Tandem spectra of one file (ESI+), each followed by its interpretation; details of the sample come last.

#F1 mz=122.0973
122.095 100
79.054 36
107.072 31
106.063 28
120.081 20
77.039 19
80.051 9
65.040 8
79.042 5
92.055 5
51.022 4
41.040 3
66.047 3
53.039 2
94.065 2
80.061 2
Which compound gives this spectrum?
C8H12N+; most likely C8H11N as [M+H]+. No structure assigned. Retention 5.6 min.

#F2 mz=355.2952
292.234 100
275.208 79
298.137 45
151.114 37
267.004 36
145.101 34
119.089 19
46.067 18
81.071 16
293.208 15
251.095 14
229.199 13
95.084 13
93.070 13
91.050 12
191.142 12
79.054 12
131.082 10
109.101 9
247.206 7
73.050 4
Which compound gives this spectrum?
Ion formula C20H39N2O3+; adduct and structure open. Another ion of the same compound would help confirm this. Much of the strong signal is not assigned to this ion. Retention 5.6 min.

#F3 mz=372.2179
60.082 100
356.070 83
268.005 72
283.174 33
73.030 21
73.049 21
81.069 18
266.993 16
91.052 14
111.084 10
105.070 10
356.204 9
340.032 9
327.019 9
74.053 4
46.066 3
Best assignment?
Ion formula probably C22H30NO4+. Much of the strong signal is not assigned to this ion. Retention 5.6 min.

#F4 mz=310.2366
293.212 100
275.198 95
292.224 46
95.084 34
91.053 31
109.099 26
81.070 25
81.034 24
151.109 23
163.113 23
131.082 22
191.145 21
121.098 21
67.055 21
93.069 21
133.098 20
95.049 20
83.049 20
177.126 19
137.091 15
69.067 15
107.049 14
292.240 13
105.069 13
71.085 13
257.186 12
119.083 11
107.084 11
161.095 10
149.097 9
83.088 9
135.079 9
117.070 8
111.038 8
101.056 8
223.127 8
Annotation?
Ion formula C18H32NO3+; adduct and structure open. A better scan would help confirm this. Retention 5.6 min.

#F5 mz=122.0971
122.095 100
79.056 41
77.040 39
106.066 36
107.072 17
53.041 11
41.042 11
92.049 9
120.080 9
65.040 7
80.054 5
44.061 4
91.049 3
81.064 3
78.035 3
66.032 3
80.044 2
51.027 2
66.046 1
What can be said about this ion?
Ion formula probably C8H12N+. A better scan would help confirm this. Retention 5.6 min.

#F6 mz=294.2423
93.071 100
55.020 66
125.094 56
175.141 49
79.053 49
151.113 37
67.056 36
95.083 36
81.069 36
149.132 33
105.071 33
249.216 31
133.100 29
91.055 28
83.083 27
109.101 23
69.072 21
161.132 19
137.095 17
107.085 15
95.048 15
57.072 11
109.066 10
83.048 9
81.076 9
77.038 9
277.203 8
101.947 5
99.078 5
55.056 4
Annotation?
Ion formula C18H32NO2+; adduct and structure open. A better scan would help confirm this. Much of the strong signal is not assigned to this ion. Retention 5.7 min.

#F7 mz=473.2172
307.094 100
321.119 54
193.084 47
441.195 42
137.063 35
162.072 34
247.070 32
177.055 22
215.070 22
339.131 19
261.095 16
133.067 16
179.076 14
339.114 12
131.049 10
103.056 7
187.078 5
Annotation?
Ion formula probably C26H33O8+. A better scan would help confirm this. Much of the strong signal is not assigned to this ion. Retention 5.7 min.

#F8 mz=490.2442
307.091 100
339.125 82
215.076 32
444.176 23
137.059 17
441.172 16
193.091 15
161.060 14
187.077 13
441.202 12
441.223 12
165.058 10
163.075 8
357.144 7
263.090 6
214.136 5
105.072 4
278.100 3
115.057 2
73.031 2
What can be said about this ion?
Ion formula C26H36NO8+; adduct and structure open. A better scan would help confirm this. Much of the strong signal is not assigned to this ion. Retention 5.7 min.

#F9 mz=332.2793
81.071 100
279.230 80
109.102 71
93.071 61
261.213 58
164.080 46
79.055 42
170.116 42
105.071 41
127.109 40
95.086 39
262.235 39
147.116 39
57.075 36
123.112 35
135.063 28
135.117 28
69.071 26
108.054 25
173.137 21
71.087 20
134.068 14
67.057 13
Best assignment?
Ion formula probably C18H38NO4+. Retention 5.7 min.

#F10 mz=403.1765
119.050 100 C8H7O+
265.109 22
137.022 14
171.137 9 C10H19O2+
91.052 8
69.034 8 C4H5O+
93.069 6 C7H9+
147.097 5
Which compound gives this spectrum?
Ion formula probably C22H27O7+. Confidence 0.54. Retention 5.7 min.

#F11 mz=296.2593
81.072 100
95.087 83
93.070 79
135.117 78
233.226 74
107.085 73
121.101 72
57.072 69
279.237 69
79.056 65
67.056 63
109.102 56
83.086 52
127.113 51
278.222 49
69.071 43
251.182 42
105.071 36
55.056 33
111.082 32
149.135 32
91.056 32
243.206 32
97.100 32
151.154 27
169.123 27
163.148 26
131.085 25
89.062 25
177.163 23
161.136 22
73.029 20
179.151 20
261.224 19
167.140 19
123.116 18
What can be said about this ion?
Ion formula C18H34NO2+; adduct and structure open. A better scan would help confirm this. Retention 5.7 min.

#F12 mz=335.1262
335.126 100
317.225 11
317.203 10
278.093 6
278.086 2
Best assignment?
Ion formula probably C19H20NaO4+. A better scan would help confirm this. Retention 5.7 min.

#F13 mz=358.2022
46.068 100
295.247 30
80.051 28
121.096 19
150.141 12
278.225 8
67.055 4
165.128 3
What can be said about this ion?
Ion formula probably C21H28NO4+. A better scan would help confirm this. Much of the strong signal is not assigned to this ion. Retention 5.7 min.

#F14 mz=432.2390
105.071 100 C8H9+
387.178 19 C22H27O6+
93.068 11
121.066 11
46.066 2
Identity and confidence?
Ion formula probably C24H34NO6+. Confidence 0.85. Retention 5.7 min.

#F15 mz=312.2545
277.215 100 C18H29O2+
295.226 60 C18H31O3+
165.126 36
81.071 21 C6H9+
294.241 19 C18H32NO2+
67.056 18
107.087 18 C8H11+
113.096 18 C7H13O+
93.071 17 C7H9+
79.056 14
95.086 14 C7H11+
91.055 14 C7H7+
69.071 14 C5H9+
119.085 13 C9H11+
105.070 13 C8H9+
131.086 12 C10H11+
179.141 11
85.103 11
231.211 10 C17H27+
95.049 10 C6H7O+
81.035 9
259.203 9
207.132 8
109.101 8 C8H13+
135.118 8 C10H15+
147.117 7 C11H15+
111.079 7
83.087 7
125.097 7 C8H13O+
97.101 7 C7H13+
151.110 7
177.130 7
109.068 6
133.101 6 C10H13+
161.134 6
83.052 6
Which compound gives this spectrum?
C18H34NO3+; most likely C18H30O3 as [M+NH4]+. No structure assigned. Confidence 0.74. Retention 5.7 min.
Possible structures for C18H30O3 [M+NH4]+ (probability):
8-(5-hexylfuran-2-yl)octanoic acid, CCCCCCc1ccc(CCCCCCCC(=O)O)o1: 42%
5-pentyl-2-furannonanoic acid, CCCCCc1ccc(CCCCCCCCC(=O)O)o1: 4%
other: 54%

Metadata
Source given for the study: unidentified soil organisms
Instrument: TripleTOF 5600
Sample: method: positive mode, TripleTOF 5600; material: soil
Project: Nitrogen deposition soil samples
Keywords: untargeted soil metabolomics
Accession: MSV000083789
